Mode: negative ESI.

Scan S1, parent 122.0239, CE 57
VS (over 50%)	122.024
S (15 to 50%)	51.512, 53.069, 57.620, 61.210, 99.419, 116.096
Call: Best ion formula, uncertain: C6H4NO2-. This scan alone may not settle the call. Some main peaks are unassigned, so the spectrum may be mixed. Observed at 69 s.

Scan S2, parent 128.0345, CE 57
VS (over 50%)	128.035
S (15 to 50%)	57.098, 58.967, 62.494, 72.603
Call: Best ion formula, uncertain: C5H6NO3-. This scan alone may not settle the call. Some main peaks are unassigned, so the spectrum may be mixed. Observed at 70 s.

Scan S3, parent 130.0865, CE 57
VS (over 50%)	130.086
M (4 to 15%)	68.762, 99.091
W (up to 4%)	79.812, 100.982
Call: Best ion formula, uncertain: C6H12NO2-. This scan alone may not settle the call. Observed at 66 s.

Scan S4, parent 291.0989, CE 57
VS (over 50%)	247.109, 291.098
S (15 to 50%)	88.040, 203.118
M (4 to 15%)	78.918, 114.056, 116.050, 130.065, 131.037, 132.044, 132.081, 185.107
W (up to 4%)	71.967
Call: Best ion formula, uncertain: C14H15N2O5-. Confidence 0.56. Observed at 75 s.
Peak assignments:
- 291.098 C14H15N2O5- precursor
- 247.109 C13H15N2O3-
- 203.118 C12H15N2O-
- 185.107 C12H13N2-
- 132.081 C9H10N-
- 132.044 C8H6NO-
- 130.065 C9H8N-
- 116.050 C8H6N-
- 114.056 C5H8NO2-
- 88.040 C3H6NO2-

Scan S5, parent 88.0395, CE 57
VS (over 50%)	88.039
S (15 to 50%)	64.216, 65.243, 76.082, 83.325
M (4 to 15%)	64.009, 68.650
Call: Best ion formula, uncertain: C3H6NO2-. Possibly formed in the source. Observed at 76 s.

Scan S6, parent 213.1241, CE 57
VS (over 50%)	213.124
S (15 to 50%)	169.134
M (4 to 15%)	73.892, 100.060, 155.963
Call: Best ion formula, uncertain: C10H17N2O3-. Observed at 73 s.

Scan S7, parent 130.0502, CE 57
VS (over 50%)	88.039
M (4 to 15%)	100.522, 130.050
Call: Ion formula C5H8NO3-; adduct and structure open. This scan alone may not settle the call. Confidence 0.98. Observed at 75 s.
Peak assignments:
- 130.050 C5H8NO3- precursor
- 88.039 C3H6NO2-
Possible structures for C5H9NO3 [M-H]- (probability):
- N-acetylalanine, CC(=O)NC(C)C(=O)O (0.20)
- N-Acetyl-beta-alanine, CC(=O)NCCC(=O)O (0.07)
- something else (0.73)

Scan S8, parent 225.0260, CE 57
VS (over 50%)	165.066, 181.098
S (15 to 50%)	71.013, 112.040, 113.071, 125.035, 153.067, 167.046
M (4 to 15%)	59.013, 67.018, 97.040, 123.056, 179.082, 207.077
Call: No formula scored well. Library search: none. The spectrum may be mixed. Observed at 67 s.

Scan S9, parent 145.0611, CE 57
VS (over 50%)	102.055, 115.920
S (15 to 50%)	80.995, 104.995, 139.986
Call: Ion formula C5H9N2O3-; adduct and structure open. This scan alone may not settle the call. Some main peaks are unassigned, so the spectrum may be mixed. The spectrum may be mixed. Observed at 76 s.

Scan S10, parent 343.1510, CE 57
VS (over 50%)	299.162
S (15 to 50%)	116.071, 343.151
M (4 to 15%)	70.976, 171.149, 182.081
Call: Best ion formula, uncertain: C15H23N2O7-. Confidence 0.71. Observed at 65 s.
Peak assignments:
- 343.151 C15H23N2O7- precursor
- 299.162 C14H23N2O5-
- 182.081 C9H12NO3-
- 171.149 C9H19N2O-
- 116.071 C5H10NO2-

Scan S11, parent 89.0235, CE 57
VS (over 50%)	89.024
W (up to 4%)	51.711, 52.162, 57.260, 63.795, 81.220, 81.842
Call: Best ion formula, uncertain: C3H5O3-. This scan alone may not settle the call. Observed at 70 s.

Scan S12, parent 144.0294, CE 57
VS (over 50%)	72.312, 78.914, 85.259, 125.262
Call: Best ion formula, uncertain: C5H6NO4-. This scan alone may not settle the call. Some main peaks are unassigned, so the spectrum may be mixed. Observed at 70 s.

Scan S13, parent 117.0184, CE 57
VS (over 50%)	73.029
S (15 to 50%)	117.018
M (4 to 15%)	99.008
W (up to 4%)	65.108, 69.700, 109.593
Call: Ion C4H5O4-, likely [M-H]- of C4H6O4; structure open. Confidence 0.99. Observed at 66 s.
Peak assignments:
- 117.018 C4H5O4- precursor
- 99.008 C4H3O3-
- 73.029 C3H5O2-
Possible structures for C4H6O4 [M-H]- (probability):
- Succinic acid, O=C(O)CCC(=O)O (0.36)
- something else (0.64)

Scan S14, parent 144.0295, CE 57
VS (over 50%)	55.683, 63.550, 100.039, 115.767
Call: Ion formula C5H6NO4-; adduct and structure open. This scan alone may not settle the call. Some main peaks are unassigned, so the spectrum may be mixed. Observed at 65 s.

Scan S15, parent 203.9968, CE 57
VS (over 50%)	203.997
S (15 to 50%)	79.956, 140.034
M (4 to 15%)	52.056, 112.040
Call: Ion C6H6NO5S-, likely [M-H]- of C6H7NO5S; structure open. Confidence 0.75. Observed at 70 s.
Peak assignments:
- 203.997 C6H6NO5S- precursor
- 140.034 C6H6NO3-
- 112.040 C5H6NO2-

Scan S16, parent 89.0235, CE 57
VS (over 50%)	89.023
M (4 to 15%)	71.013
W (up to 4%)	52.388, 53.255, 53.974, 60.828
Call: Ion formula C3H5O3-; adduct and structure open. This scan alone may not settle the call. Observed at 74 s.

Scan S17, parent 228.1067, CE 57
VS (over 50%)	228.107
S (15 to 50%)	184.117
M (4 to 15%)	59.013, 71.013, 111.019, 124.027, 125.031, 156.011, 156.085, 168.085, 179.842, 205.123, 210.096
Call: Best ion formula, uncertain: C10H15N2O4-. What was isolated is the M+1 isotope of that ion. Observed at 67 s.

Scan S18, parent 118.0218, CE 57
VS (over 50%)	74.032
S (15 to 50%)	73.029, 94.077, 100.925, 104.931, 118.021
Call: Best ion formula, uncertain: C4H5O4-. What was isolated is the M+1 isotope of that ion. Observed at 73 s.

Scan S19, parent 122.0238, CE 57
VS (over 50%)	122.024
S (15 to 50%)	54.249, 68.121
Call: Best ion formula, uncertain: C6H4NO2-. This scan alone may not settle the call. Observed at 64 s.

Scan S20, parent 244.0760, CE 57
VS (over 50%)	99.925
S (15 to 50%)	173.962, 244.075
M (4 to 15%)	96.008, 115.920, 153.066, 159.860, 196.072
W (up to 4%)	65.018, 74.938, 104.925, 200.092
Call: Ion C9H14N3O3S-, likely [M-H]- of C9H15N3O3S; structure open. Some main peaks are unassigned, so the spectrum may be mixed. The spectrum may be mixed. Observed at 65 s.

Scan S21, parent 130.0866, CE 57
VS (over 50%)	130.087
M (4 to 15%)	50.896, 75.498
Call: Best ion formula, uncertain: C6H12NO2-. This scan alone may not settle the call. Observed at 71 s.

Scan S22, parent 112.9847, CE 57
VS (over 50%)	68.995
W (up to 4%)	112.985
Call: [M-H]- of C2HF3O2, probably Trifluoroacetic acid, O=C(O)C(F)(F)F. This scan alone may not settle the call. Confidence 0.76. Observed at 68 s.
Peak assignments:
- 112.985 C2F3O2- precursor
- 68.995 CF3-
Possible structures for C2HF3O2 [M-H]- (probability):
- Trifluoroacetic acid, O=C(O)C(F)(F)F (0.76)
- something else (0.24)

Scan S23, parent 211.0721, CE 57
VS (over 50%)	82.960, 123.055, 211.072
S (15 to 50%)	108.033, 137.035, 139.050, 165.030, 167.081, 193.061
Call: Precursor loses H2O to 193.061, CO2 to 167.081, C2H6O to 165.030. No formula scored well. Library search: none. Observed at 70 s.

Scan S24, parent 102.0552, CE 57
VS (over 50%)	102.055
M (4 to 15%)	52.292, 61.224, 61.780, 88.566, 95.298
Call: Best ion formula, uncertain: C4H8NO2-. Possibly formed in the source. Observed at 76 s.

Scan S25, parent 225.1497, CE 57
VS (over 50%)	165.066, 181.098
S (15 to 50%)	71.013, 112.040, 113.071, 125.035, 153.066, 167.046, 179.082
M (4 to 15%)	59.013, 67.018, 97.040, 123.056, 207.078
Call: No formula scored well. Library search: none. The spectrum may be mixed. Observed at 65 s.

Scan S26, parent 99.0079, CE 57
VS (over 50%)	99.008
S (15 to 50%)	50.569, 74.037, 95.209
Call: Ion formula C4H3O3-; adduct and structure open. This ion alone may not settle the call. Observed at 68 s.

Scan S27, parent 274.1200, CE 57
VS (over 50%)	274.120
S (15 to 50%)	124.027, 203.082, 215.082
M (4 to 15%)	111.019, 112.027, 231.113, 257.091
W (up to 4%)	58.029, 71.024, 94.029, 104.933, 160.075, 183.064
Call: [M-H]- of C14H17N3O3; probably Cyclo(S-Phe-S-Gln), NC(=O)CCC1NC(=O)C(Cc2ccccc2)NC1=O or a near isomer. Confidence 0.70. Observed at 74 s.
Peak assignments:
- 274.120 C14H16N3O3- precursor
- 257.091 C14H13N2O3-
- 231.113 C13H15N2O2-
- 215.082 C12H11N2O2-
- 203.082 C11H11N2O2-
- 160.075 C10H10NO-
- 111.019 C4H3N2O2-
- 94.029 C5H4NO-
- 71.024 C2H3N2O-
- 58.029 C2H4NO-
Possible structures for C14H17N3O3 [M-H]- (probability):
- Cyclo(S-Phe-S-Gln), NC(=O)CCC1NC(=O)C(Cc2ccccc2)NC1=O (0.70)
- something else (0.30)

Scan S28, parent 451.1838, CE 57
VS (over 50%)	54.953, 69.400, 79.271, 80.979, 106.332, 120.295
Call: Ion formula C20H27N4O8-; adduct and structure open. This ion alone may not settle the call. Some main peaks are unassigned, so the spectrum may be mixed. Observed at 69 s.

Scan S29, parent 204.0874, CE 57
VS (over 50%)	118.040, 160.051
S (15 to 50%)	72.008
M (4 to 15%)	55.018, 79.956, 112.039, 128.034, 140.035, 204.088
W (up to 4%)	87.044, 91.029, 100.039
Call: Ion formula C8H14NO5-; adduct and structure open. Some main peaks are unassigned, so the spectrum may be mixed. The spectrum may be mixed. Observed at 75 s.

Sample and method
MS platform: Thermo Q Exactive HF hybrid Orbitrap
Preparation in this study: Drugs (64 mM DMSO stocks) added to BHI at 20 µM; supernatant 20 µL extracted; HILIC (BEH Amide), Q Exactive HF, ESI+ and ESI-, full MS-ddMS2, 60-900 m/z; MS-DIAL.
Sample: run type: medium control; material: bacterial growth medium; treatment: Buflomedilhydrochloride; dose: 20 µM; medium: Brain Heart Infusion
Title: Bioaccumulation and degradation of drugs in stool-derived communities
